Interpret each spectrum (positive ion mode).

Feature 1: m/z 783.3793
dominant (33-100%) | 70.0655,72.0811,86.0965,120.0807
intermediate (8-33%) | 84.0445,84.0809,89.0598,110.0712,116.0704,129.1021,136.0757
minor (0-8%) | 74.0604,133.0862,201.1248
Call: By mass alone: 116.0704 C5H10NO2+, 86.0965 C5H12N+, 84.0809 C5H10N+, 72.0811 C4H10N+, 70.0655 C4H8N+. tR 168 s.

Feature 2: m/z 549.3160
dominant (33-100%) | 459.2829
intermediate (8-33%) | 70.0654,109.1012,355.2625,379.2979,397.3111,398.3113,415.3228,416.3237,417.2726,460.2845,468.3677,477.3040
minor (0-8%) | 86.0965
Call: Precursor loses C5H8O4 to 417.2726. Best ion formula, uncertain: C27H46N2NaO8+. This ion alone may not settle the call. Confidence 0.61. tR 229 s.

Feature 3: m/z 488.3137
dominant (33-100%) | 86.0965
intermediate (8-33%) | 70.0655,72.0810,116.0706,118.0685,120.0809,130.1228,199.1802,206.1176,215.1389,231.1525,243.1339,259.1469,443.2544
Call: Best ion formula, uncertain: C23H48NNaO6P+. The call may need more than this one scan. Confidence 0.55. tR 167 s.

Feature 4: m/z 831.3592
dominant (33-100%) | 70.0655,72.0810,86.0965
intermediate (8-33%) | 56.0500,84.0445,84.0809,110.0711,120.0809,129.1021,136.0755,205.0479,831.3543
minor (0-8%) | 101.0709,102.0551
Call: Best ion formula, uncertain: C47H51N4O10+. This ion alone may not settle the call. Confidence 0.55. tR 214 s.

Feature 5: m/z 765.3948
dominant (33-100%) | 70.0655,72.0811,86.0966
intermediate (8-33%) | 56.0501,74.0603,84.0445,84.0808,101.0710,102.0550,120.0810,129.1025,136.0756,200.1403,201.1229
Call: By mass alone: 86.0966 C5H12N+, 84.0808 C5H10N+, 84.0445 C4H6NO+, 72.0811 C4H10N+, 70.0655 C4H8N+. tR 160 s.

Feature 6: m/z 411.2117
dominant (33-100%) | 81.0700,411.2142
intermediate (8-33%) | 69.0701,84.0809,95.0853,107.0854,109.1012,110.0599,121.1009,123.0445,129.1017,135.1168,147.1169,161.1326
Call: By mass alone: 121.1009 C9H13+, 109.1012 C8H13+, 95.0853 C7H11+, 84.0809 C5H10N+, 81.0700 C6H9+. Formula candidates: C20H31N2O7+, score 0.19. tR 305 s.

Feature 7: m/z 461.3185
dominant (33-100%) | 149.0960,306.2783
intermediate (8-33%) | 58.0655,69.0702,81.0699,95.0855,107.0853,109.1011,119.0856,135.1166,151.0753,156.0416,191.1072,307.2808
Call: Best ion formula, uncertain: C23H45N2O7+. The call may need more than this one scan. Confidence 0.52. tR 295 s.

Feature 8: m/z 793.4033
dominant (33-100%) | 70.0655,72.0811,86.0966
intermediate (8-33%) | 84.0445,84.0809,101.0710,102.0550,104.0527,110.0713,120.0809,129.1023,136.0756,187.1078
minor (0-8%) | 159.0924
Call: By mass alone: 86.0966 C5H12N+, 84.0809 C5H10N+, 84.0445 C4H6NO+, 72.0811 C4H10N+, 70.0655 C4H8N+. tR 162 s.

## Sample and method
Species: Mus musculus
Instrument: Q Exactive
Preparation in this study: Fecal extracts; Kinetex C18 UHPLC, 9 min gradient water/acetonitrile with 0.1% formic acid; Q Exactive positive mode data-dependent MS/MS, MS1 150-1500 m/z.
Study design: Male C57BL/6N mice were exposed to five days of sleep disruption followed by recovery sleep, and fecal metabolomes were compared with control mice at baseline and at days 2 and 4 of recovery. The study asks whether sleep disruption changes the fecal metabolome and microbiome.
Sample: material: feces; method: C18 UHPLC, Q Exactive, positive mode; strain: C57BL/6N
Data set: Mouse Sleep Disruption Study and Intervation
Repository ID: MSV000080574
